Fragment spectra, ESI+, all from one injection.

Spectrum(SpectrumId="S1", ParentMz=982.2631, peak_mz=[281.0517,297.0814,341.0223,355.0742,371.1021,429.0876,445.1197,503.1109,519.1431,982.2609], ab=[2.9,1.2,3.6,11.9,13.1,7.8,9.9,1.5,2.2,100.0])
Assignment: Reads as siloxane background ion. Retention time: 8.2 min.

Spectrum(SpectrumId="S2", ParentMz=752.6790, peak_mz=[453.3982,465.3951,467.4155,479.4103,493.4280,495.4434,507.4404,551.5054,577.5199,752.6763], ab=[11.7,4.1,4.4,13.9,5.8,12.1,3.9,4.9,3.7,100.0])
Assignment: Best ion formula, uncertain: C46H90NO6+. This scan alone may not settle the call. Retention time: 9.7 min.
Peak formulas, by exact mass: 465.3951 C29H53O4+; 479.4103 C30H55O4+; 495.4434 C31H59O4+; 507.4404 C32H59O4+; 551.5054 C35H67O4+; 577.5199 C37H69O4+; 752.6763 precursor

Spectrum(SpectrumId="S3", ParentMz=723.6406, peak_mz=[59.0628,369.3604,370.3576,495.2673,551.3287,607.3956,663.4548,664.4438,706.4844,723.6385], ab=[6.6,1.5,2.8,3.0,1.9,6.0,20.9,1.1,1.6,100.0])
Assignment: Best ion formula, uncertain: C47H83N2O3+. This ion alone may not settle the call. Retention time: 9.2 min.

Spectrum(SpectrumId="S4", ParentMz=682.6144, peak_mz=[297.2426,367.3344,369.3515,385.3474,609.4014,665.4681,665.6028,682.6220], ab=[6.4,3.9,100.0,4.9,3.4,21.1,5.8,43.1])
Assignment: Likely the lipid CE 18:2;O (C45H76O3, [M+NH4]+). This scan alone may not settle the call. Retention time: 9.8 min.
Peak formulas, by exact mass: 297.2426 C18H33O3+; 369.3515 C27H45+; 385.3474 C27H45O+

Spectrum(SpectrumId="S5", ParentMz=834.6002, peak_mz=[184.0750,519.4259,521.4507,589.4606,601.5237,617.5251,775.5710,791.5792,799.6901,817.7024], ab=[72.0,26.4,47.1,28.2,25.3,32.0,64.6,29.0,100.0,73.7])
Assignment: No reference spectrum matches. No confident formula. Retention time: 8.8 min.

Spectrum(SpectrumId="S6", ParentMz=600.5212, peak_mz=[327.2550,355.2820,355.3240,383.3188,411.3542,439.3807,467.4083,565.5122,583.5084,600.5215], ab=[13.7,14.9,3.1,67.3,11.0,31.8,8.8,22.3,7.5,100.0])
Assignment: Ion formula C35H70NO6+; adduct and structure open. This scan alone may not settle the call. Retention time: 7.8 min.

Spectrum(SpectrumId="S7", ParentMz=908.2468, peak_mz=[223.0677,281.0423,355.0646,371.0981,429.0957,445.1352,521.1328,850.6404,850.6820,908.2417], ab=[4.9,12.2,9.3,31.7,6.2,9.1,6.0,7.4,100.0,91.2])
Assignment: Reads as siloxane background ion. This scan alone may not settle the call. Retention time: 7.9 min.

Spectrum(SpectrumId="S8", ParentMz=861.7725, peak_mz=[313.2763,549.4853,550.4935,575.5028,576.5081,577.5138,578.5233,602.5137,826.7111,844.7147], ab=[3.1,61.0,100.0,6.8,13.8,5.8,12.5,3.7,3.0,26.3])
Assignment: Best ion formula, uncertain: C54H102NO6+. Retention time: 9.7 min.

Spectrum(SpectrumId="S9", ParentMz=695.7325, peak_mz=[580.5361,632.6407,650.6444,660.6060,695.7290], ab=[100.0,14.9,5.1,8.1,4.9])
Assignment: Reads as inorganic or metal-containing ion. Retention time: 8.9 min.

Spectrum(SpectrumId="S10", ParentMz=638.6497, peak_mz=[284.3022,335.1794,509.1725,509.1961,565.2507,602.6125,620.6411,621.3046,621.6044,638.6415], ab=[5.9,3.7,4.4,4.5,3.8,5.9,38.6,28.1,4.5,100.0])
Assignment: Best ion formula, uncertain: C41H84NO3+. This scan alone may not settle the call. Retention time: 8.9 min.

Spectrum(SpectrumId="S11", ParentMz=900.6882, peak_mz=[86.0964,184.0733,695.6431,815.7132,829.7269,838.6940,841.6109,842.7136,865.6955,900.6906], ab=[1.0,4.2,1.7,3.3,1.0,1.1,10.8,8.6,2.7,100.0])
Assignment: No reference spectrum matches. No confident formula. Precursor loses C3H9N to 841.6109. By mass alone: 86.0964 C5H12N+. Retention time: 8.2 min.

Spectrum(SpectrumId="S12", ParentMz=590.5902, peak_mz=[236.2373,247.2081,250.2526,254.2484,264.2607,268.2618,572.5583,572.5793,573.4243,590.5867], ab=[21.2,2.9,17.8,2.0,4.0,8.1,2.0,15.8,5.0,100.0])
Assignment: Tentatively the lipid Cer 39:1;O2 (C39H77NO3, [M+H-H2O]+). Retention time: 8.2 min.
Peak formulas, by exact mass: 236.2373 C16H30N+; 250.2526 C17H32N+; 254.2484 C16H32NO+; 572.5793 C39H74NO+ (H2O lost); 590.5867 precursor

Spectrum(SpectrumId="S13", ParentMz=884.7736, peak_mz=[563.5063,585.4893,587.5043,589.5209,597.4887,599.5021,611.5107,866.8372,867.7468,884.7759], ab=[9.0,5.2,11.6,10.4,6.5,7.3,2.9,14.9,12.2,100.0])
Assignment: Ion formula C56H102NO6+; adduct and structure open. Likely class: Glycerolipids. Retention time: 10.2 min.
Peak formulas, by exact mass: 585.4893 C38H65O4+; 587.5043 C38H67O4+; 589.5209 C38H69O4+; 597.4887 C39H65O4+; 599.5021 C39H67O4+; 867.7468 C56H99O6+ (NH3 lost); 884.7759 precursor

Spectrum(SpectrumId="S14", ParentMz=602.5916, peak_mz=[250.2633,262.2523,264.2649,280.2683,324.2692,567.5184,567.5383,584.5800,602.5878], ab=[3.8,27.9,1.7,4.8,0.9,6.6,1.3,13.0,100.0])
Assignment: Tentatively the lipid Cer 40:2;O2 (C40H77NO3, [M+H-H2O]+). Retention time: 8.1 min.

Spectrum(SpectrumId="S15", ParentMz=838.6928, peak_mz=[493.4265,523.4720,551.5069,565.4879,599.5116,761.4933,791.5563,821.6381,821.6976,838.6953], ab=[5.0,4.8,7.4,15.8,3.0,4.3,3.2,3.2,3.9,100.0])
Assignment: Best ion formula, uncertain: C53H92NO6+. Likely class: Glycerolipids. Retention time: 9.5 min.
Peak formulas, by exact mass: 493.4265 C31H57O4+; 523.4720 C33H63O4+; 551.5069 C38H65NO+•; 565.4879 C38H63NO2+•; 838.6953 precursor

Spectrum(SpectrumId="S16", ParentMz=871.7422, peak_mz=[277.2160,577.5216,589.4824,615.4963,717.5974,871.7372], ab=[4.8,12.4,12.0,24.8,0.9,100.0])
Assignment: Best ion formula, uncertain: C55H99O7+. Retention time: 9.5 min.
Peak formulas, by exact mass: 277.2160 C18H29O2+; 577.5216 C37H69O4+; 589.4824 C37H65O5+; 615.4963 C39H67O5+; 871.7372 precursor

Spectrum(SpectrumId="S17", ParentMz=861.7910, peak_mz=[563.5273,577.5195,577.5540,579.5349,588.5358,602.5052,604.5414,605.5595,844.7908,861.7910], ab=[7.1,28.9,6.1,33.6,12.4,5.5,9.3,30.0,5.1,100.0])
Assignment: Best ion formula, uncertain: C55H105O6+. This ion alone may not settle the call. Retention time: 10.8 min.
Peak formulas, by exact mass: 577.5195 C37H69O4+; 577.5540 C38H73O3+; 579.5349 C37H71O4+; 604.5414 C39H72O4+•; 844.7908 C55H104O5+•; 861.7910 precursor

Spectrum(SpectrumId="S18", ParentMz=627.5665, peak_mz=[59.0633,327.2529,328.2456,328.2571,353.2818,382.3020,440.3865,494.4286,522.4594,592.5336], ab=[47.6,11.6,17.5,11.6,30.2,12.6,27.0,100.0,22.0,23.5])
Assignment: Best ion formula, uncertain: C37H75N2O5+. This ion alone may not settle the call. Retention time: 7.9 min.

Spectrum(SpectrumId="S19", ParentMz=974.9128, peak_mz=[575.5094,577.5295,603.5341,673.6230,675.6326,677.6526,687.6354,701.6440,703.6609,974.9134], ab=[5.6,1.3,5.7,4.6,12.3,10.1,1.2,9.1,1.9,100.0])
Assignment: Ion formula C62H120NO6+; adduct and structure open. Likely class: Glycerolipids. Retention time: 11.5 min.
Peak formulas, by exact mass: 603.5341 C39H71O4+; 701.6440 C46H85O4+; 703.6609 C46H87O4+; 974.9134 precursor

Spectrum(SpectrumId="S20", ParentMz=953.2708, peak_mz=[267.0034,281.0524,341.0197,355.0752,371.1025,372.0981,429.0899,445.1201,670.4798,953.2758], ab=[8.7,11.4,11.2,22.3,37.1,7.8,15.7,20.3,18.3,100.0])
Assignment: Reads as siloxane background ion. Retention time: 10.1 min.

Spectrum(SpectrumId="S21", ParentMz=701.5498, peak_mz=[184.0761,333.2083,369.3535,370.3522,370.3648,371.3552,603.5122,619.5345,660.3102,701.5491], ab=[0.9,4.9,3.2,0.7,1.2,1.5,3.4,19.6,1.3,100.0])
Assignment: Best ion formula, uncertain: C45H74NaO4+. This ion alone may not settle the call. Retention time: 8.4 min.

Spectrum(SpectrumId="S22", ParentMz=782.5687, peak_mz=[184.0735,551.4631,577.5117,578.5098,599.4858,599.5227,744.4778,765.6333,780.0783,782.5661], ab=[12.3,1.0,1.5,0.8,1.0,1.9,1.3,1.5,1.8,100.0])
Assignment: Best ion formula, uncertain: C44H81NO8P+. Likely class: Glycerophospholipids. Retention time: 9.2 min.
Peak formulas, by exact mass: 184.0735 C5H15NO4P+; 782.5661 precursor

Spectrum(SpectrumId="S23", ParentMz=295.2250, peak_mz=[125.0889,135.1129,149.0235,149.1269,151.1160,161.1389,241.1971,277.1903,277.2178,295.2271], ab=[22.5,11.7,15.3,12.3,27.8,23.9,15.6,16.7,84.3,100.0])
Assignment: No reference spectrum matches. No confident formula. By mass alone: 161.1389 C6H17N4O+. Retention time: 8.5 min.

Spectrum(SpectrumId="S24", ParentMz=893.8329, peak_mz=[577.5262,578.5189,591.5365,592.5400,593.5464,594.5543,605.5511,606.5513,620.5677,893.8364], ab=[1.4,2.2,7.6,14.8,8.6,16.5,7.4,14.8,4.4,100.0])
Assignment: Best ion formula, uncertain: C56H110NO6+. The selected precursor is its M+1 isotope peak. Retention time: 10.8 min.

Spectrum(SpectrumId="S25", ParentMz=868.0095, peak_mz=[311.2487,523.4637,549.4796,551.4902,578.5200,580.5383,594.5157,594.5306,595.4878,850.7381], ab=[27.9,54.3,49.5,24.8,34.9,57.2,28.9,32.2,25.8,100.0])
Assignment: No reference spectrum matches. No confident formula. Retention time: 10.0 min.

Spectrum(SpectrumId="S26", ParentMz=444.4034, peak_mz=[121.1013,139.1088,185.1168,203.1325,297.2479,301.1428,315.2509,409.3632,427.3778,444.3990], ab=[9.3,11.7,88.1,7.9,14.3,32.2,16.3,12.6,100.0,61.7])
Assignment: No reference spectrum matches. No confident formula. Precursor loses H2O + NH3 to 409.3632. By mass alone: 121.1013 C9H13+. Retention time: 12.4 min.

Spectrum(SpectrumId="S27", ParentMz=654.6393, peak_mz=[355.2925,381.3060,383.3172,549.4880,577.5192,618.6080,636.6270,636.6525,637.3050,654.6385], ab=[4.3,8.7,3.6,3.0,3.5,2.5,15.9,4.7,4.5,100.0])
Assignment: Best ion formula, uncertain: C41H84NO4+. Retention time: 8.5 min.

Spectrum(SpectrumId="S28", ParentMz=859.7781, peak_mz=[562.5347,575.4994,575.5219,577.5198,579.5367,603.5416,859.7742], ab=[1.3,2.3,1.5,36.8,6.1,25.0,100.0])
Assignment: Best ion formula, uncertain: C55H103O6+. Retention time: 10.6 min.
Peak formulas, by exact mass: 575.5219 C34H71O6+; 577.5198 C37H69O4+; 579.5367 C37H71O4+; 859.7742 precursor

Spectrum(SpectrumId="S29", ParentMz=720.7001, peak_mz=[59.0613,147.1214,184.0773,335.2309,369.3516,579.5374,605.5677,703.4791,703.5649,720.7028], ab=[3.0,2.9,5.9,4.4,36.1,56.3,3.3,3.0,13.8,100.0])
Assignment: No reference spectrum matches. Ranked ion formulas (unconfirmed): C50H90NO+ 0.17. By mass alone: 59.0613 C2H7N2+. Retention time: 8.7 min.

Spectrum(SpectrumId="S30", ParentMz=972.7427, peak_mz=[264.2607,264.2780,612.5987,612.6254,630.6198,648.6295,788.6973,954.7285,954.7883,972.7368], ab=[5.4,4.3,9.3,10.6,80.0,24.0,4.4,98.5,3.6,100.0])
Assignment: Tentatively the lipid Hex2Cer 42:2;O2 (C54H101NO13, [M+H]+). Retention time: 7.7 min.
Peak formulas, by exact mass: 612.6254 C39H82NO3+; 630.6198 C42H80NO2+; 648.6295 C42H82NO3+; 788.6973 C46H94NO8+; 954.7285 C54H100NO12+ (H2O lost); 972.7368 precursor

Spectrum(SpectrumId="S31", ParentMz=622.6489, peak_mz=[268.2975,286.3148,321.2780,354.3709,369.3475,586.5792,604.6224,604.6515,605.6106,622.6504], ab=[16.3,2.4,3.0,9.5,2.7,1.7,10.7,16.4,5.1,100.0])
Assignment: Ion formula C41H84NO2+; adduct and structure open. This scan alone may not settle the call. Retention time: 9.1 min.

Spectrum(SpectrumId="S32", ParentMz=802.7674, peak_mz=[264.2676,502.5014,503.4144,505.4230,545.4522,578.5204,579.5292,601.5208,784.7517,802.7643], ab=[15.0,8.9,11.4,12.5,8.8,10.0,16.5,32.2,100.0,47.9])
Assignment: C52H100NO4+; most likely C52H99NO4 as [M+H]+. No structure assigned. This scan alone may not settle the call. Retention time: 9.6 min.
Peak formulas, by exact mass: 264.2676 C18H34N+; 505.4230 C32H57O4+; 784.7517 C52H98NO3+ (H2O lost); 802.7643 precursor
Candidates for C52H99NO4 [M+H]+, with the chance of each: CCCCCCCCC=CCCCCCCCC(=O)OCC(NC(=O)CCCCCCCCCCCCCCC)C(O)C=CCCCCCCCCCCCCC: 42%; CCCCCCCCC=CCCCCCCCC(=O)NC(COC(=O)CCCCCCCCCCCCCCC)C(O)C=CCCCCCCCCCCCCC: 13%; none of these: 45%

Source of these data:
Run type: pooled QC
Data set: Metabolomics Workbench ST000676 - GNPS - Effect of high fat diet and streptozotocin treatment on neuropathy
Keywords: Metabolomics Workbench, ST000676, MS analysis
